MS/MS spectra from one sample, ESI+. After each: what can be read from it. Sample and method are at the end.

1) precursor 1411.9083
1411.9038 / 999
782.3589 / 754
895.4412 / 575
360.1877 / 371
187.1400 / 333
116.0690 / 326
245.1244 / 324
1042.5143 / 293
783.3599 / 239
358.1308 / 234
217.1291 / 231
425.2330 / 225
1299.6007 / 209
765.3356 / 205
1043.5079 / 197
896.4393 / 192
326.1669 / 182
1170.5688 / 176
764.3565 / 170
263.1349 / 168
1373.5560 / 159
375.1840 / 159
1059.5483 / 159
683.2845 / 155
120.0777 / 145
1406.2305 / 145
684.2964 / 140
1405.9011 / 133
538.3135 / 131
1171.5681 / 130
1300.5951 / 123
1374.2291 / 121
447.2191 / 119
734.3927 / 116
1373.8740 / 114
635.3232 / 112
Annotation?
By mass alone: 116.0690 C5H10NO2+. No formula scored well. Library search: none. Elutes at 277 s.

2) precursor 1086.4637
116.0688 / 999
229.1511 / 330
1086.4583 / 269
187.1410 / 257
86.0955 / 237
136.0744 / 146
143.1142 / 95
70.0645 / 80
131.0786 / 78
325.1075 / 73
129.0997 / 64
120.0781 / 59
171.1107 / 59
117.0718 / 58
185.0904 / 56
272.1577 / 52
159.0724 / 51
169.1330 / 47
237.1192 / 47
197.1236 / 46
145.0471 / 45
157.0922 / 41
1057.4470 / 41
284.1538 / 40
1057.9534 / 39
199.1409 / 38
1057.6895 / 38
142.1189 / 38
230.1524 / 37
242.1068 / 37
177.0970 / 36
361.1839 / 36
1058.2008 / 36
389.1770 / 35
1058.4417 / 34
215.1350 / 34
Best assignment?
By mass alone: 116.0688 C5H10NO2+, 86.0955 C5H12N+, 70.0645 C4H8N+. Commonly read as 86.0955 (leucine or isoleucine immonium), though other structures fit. No formula scored well. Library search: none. Elutes at 282 s.

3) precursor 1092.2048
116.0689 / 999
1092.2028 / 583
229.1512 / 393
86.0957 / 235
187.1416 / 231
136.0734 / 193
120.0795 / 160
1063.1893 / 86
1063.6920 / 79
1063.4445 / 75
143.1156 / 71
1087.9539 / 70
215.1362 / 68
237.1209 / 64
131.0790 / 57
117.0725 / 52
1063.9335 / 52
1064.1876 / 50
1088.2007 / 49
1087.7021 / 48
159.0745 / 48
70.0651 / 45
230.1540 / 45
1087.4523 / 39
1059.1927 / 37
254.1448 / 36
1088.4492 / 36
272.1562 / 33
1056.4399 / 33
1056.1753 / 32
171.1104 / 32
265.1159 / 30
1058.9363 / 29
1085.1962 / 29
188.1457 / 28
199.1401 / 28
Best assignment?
By mass alone: 131.0790 C5H11N2O2+, 116.0689 C5H10NO2+, 86.0957 C5H12N+. Commonly read as 86.0957 (leucine or isoleucine immonium), though other structures fit. No formula scored well. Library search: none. Elutes at 283 s.

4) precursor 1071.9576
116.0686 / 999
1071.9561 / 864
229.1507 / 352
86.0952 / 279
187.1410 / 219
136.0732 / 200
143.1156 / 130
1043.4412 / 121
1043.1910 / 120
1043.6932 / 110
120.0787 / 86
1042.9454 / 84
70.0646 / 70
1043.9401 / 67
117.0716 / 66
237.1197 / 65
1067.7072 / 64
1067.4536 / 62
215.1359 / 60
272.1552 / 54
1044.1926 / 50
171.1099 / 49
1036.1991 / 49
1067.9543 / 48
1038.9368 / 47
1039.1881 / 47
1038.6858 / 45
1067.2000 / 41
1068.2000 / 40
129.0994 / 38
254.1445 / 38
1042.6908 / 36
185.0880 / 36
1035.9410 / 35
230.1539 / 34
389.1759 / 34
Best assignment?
By mass alone: 116.0686 C5H10NO2+, 86.0952 C5H12N+, 70.0646 C4H8N+. Commonly read as 86.0952 (leucine or isoleucine immonium), though other structures fit. No formula scored well. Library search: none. Elutes at 285 s.

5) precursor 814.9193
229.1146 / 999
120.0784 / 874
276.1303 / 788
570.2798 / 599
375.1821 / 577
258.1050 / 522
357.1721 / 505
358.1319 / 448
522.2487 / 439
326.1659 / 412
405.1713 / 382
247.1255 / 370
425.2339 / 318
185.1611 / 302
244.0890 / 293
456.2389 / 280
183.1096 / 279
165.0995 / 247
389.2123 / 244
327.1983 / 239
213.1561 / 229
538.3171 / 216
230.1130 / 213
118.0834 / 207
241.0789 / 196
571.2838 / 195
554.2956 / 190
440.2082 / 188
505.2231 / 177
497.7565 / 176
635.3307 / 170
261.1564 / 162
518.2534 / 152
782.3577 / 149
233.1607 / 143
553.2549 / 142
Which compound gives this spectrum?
No formula scored well. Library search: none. Elutes at 286 s.

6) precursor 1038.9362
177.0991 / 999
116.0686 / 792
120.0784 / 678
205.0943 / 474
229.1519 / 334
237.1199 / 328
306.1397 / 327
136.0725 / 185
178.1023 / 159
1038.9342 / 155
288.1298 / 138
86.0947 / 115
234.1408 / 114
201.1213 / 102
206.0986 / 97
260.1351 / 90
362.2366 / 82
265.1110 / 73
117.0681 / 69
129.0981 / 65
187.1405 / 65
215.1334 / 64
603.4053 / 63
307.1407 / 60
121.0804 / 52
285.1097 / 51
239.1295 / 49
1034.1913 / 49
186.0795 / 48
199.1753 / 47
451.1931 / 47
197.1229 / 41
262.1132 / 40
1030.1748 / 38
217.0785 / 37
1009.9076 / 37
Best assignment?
By mass alone: 116.0686 C5H10NO2+, 86.0947 C5H12N+. No formula scored well. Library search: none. Elutes at 289 s.

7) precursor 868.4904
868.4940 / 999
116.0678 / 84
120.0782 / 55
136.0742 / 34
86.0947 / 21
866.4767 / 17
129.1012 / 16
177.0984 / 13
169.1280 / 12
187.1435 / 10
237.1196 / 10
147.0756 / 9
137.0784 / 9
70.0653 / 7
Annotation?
By mass alone: 116.0678 C5H10NO2+, 86.0947 C5H12N+, 70.0653 C4H8N+. Commonly read as 86.0947 (leucine or isoleucine immonium), though other structures fit. No formula scored well. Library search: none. Elutes at 290 s.

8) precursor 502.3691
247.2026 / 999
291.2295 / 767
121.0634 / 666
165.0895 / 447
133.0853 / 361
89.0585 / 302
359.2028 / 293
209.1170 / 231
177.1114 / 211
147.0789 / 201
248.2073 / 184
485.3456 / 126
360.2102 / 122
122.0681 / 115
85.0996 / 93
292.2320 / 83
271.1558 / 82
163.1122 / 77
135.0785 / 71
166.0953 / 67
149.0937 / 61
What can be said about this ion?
[M+NH4]+ of C27H48O7; a weak lead is CCCCCCCCCc1ccc(OCCOCCOCCOCCOCCOCCO)cc1 or something close to it. Likely class: Benzene and substituted derivatives. Confidence 0.51. Elutes at 429 s.
Possible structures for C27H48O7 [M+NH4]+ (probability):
- CCCCCCCCCc1ccc(OCCOCCOCCOCCOCCOCCO)cc1, p=0.37
- CCCCCCC(C)(C)c1ccc(OCCOCCOCCOCCOCCOCCO)cc1, p=0.29
- CCC(C)CCC(CC)c1ccc(OCCOCCOCCOCCOCCOCCO)cc1, p=0.04
- something else, p=0.30
Peaks:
- 85.0996 = C6H13+
- 121.0634 = C8H9O+
- 135.0785 = C9H11O+
- 147.0789 = C10H11O+
- 149.0937 = C10H13O+
- 163.1122 = C11H15O+
- 165.0895 = C10H13O2+
- 209.1170 = C12H17O3+
- 247.2026 = C17H27O+
- 359.2028 = C18H31O7+ (loss of C9H21N)
- 485.3456 = C27H49O7+ (loss of NH3)

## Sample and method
Organism or sample type: Solanum tuberosum
Acquired on: maXis
Preparation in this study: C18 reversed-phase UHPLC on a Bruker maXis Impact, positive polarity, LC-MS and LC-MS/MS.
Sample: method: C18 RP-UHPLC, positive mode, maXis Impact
Project: Food potato 2018
MassIVE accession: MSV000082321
